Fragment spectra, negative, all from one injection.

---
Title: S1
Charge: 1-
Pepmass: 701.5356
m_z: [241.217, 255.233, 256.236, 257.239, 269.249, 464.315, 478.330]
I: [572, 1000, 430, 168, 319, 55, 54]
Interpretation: Ion formula probably C43H73O7-. A better scan would help confirm this. Confidence 0.71. RT = 16.3 min Collision energy 30.
Peak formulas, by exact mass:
241.217 = C15H29O2-
255.233 = C16H31O2-
269.249 = C17H33O2-

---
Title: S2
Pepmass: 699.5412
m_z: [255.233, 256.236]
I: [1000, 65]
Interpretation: Ion formula probably C40H75O9-. A better scan would help confirm this. Confidence 0.71. RT = 16.3 min Collision energy 30.
Peak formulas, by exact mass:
255.233 = C16H31O2-

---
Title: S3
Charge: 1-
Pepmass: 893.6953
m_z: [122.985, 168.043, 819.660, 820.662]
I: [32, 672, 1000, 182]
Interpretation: A weak lead: SM 41:0;O4, C46H95N2O8P, [M+CH3COO]-. Confidence 0.95. RT = 16.3 min Collision energy 30.
Peak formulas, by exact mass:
168.043 = C4H11NO4P-
819.660 = C45H92N2O8P- (loss of C3H6O2)

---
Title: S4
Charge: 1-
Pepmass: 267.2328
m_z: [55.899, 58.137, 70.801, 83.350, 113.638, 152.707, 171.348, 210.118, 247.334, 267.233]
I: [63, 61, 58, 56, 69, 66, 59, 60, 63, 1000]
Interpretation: The ion is C17H31O2-. Possibly formed in the source. RT = 16.3 min Collision energy 30.

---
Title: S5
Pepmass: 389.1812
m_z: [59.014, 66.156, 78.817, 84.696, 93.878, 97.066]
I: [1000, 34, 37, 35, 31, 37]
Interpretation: The ion is C18H29O9-. Confidence 0.90. The spectrum may be mixed. RT = 16.3 min Collision energy 30.
Peak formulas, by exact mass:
59.014 = C2H3O2-

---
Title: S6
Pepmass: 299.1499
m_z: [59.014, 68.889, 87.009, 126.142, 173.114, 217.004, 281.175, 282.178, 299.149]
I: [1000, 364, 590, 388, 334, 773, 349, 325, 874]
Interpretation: The ion is C15H23O6-. A better scan would help confirm this. The spectrum may be mixed. RT = 16.3 min Collision energy 30.

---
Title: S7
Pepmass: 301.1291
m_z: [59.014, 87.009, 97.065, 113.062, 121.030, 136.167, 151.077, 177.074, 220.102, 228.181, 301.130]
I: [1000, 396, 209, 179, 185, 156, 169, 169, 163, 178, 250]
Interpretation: Ion formula probably C14H21O7-. Confidence 0.68. The spectrum may be mixed. RT = 16.3 min Collision energy 30.
Peak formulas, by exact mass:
59.014 = C2H3O2-
87.009 = C3H3O3-
97.065 = C6H9O-
113.062 = C6H9O2-
121.030 = C7H5O2-
151.077 = C9H11O2-
301.130 = C14H21O7- (precursor)

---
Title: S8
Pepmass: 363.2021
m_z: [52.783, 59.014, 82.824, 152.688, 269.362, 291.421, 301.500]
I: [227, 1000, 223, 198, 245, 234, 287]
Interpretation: Ion formula probably C17H31O8-. A better scan would help confirm this. Some main peaks are unassigned, so the spectrum may be mixed. The spectrum may be mixed. RT = 16.3 min Collision energy 30.

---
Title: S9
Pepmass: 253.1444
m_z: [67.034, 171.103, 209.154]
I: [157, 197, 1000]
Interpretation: Ion C14H21O4-, likely [M-H]- of C14H22O4; structure open. Confidence 0.84. The spectrum may be mixed. RT = 16.3 min Collision energy 30.
Peak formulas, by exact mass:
171.103 = C9H15O3- (loss of C5H6O)
209.154 = C13H21O2- (loss of CO2)
Possible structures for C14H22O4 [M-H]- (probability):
0.26 C=C1C(=O)OC(CCCCCCCC)C1C(=O)O
0.05 4-methyl-2-octyl-5-oxo-2H-furan-3-carboxylic acid, CCCCCCCCC1OC(=O)C(C)=C1C(=O)O
0.69 not listed

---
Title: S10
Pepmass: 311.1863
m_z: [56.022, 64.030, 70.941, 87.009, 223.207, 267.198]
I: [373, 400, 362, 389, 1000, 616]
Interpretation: The ion is C17H27O5-. A better scan would help confirm this. The spectrum may be mixed. RT = 16.3 min Collision energy 30.

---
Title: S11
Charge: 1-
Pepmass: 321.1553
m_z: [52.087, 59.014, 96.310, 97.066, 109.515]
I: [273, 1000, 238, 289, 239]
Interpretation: The ion is C14H25O8-. A better scan would help confirm this. Confidence 0.90. RT = 16.3 min Collision energy 30.
Peak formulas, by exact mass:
59.014 = C2H3O2-
97.066 = C6H9O-

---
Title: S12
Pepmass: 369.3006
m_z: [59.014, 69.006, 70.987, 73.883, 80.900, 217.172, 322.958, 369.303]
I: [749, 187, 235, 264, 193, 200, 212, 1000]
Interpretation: Ion formula probably C22H41O4-. The spectrum may be mixed. RT = 16.3 min Collision energy 30.

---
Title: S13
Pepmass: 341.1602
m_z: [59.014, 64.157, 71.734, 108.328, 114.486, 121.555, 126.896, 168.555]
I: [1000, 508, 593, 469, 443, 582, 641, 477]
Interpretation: Ion formula probably C17H25O7-. A better scan would help confirm this. Some main peaks are unassigned, so the spectrum may be mixed. The spectrum may be mixed. RT = 16.3 min Collision energy 30.

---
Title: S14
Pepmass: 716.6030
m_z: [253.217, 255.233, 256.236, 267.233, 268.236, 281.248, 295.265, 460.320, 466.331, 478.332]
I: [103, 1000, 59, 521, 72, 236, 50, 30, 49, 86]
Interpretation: Ranked ion formulas (unconfirmed): C41H82NO8- (score 0.91, explains 59%). Top candidate: [M+CH3COO]- of C39H79NO6. If C41H82NO8-: peaks explained: 295.265 C19H35O2-, 281.248 C18H33O2-, 267.233 C17H31O2-, 255.233 C16H31O2-, 253.217 C16H29O2-. The spectrum may be mixed. RT = 16.3 min Collision energy 30.

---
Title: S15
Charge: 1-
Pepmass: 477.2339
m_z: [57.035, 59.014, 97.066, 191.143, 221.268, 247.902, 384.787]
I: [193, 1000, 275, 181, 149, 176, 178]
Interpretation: Ion formula probably C22H37O11-. Confidence 0.57. The spectrum may be mixed. RT = 16.3 min Collision energy 30.
Peak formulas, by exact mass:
57.035 = C3H5O-
59.014 = C2H3O2-
97.066 = C6H9O-

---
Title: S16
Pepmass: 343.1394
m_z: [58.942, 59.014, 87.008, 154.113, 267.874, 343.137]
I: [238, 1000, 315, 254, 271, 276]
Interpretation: Ion formula probably C16H23O8-. Confidence 0.77. The spectrum may be mixed. RT = 16.3 min Collision energy 30.
Peak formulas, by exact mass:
59.014 = C2H3O2-
87.008 = C3H3O3-
343.137 = C16H23O8- (precursor)

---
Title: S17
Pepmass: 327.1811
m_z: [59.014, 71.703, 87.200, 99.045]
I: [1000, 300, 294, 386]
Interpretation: The ion is C17H27O6-. This ion alone may not settle the call. Confidence 0.94. The spectrum may be mixed. RT = 16.3 min Collision energy 30.
Peak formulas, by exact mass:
59.014 = C2H3O2-
99.045 = C5H7O2-

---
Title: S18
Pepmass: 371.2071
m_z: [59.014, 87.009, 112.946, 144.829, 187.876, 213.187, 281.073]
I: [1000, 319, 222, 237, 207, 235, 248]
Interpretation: Ion formula probably C19H31O7-. Confidence 0.80. The spectrum may be mixed. RT = 16.3 min Collision energy 30.
Peak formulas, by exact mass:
59.014 = C2H3O2-
87.009 = C3H3O3-

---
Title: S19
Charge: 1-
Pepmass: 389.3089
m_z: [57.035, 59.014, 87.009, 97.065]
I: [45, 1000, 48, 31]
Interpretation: Ranked ion formulas (unconfirmed): C22H45O3S- (score 0.65, explains 68%). Top candidate: [M-H]- of C22H46O3S. If C22H45O3S-: fragments: 87.009 C3H3O3-, 59.014 C2H3O2-, 57.035 C3H5O-. RT = 16.3 min Collision energy 30.

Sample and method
Instrument: Thermo Orbitrap ID-X Tribrid
Preparation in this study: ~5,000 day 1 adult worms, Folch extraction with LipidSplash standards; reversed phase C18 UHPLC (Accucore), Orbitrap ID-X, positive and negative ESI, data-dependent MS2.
Run type: pooled QC
Method: negative mode lipidomics, C18
Sample: chromatography: Reversed phase; Thermo Accucore Vanquish C18+ UHPLC (100 x 2.1mm, 1.5um); material: Worms
Dataset: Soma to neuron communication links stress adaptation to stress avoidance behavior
